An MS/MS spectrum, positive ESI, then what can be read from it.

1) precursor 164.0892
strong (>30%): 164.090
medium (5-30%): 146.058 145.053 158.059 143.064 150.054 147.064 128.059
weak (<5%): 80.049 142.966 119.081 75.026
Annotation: Fragments with one fitting formula: 119.081 C4H11N2O2+. Formula: undetermined. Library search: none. RT 115 s.

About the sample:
Species: Homo sapiens
Acquired on: maXis
Study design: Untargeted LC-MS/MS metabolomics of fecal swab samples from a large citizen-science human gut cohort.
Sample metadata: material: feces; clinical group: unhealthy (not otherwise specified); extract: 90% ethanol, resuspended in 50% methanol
Data set: AmericanGut3K dataset
Repository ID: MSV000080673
